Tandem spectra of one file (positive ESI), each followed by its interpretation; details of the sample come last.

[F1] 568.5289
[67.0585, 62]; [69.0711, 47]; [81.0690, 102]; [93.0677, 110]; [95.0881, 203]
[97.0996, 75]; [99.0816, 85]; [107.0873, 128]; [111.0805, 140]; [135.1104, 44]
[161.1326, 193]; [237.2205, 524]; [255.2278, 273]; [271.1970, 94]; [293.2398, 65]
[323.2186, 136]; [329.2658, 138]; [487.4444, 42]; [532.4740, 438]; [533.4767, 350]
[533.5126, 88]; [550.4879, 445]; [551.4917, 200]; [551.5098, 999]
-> Best ion formula, uncertain: C35H70NO4+. Retention time: 616 s.

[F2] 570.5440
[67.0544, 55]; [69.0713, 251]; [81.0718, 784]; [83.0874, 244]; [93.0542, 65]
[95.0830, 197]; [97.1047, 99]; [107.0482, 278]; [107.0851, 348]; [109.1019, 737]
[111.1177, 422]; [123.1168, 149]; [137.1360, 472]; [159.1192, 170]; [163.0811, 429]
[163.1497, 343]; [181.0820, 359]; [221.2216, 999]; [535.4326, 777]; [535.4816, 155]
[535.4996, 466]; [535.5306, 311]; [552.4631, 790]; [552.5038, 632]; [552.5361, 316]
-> Best ion formula, uncertain: C35H72NO4+. Some main peaks are unassigned, so the spectrum may be mixed. Retention time: 616 s.

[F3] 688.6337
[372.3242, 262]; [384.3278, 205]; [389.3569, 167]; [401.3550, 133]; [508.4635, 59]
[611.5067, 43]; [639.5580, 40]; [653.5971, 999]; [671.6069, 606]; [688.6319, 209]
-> Losses from the precursor: NH3 to 671.6069, H2O + NH3 to 653.5971. Formula: undetermined. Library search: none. Retention time: 616 s.

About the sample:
Source given for the study: unidentified soil organisms
Acquired on: TripleTOF 5600
Method: positive mode, TripleTOF 5600
Material: soil
Data set: Nitrogen deposition soil samples
